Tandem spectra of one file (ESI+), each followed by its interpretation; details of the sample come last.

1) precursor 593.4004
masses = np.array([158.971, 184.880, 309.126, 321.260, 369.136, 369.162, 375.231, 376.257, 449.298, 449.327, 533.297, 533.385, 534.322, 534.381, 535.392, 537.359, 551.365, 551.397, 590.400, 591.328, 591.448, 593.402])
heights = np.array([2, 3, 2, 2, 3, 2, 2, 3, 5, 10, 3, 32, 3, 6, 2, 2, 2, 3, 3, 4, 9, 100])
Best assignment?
Precursor loses C2H4O2 to 533.385. No formula scored well. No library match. Retention time: 9.2 min.

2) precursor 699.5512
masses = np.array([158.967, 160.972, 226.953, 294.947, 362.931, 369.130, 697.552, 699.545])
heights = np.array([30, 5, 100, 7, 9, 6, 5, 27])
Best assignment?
Reads as inorganic or metal-containing ion. Retention time: 10.1 min.

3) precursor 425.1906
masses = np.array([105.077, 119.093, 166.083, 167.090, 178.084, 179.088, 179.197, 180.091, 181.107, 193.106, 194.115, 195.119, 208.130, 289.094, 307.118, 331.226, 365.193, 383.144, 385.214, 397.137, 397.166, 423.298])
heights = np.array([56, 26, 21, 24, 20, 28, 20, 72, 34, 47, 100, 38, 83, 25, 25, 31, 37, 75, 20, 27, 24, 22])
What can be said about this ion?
Precursor loses C3H6 to 383.144. No formula scored well. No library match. Retention time: 7.6 min.

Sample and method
Source given for the study: animalia
MS platform: maXis
Preparation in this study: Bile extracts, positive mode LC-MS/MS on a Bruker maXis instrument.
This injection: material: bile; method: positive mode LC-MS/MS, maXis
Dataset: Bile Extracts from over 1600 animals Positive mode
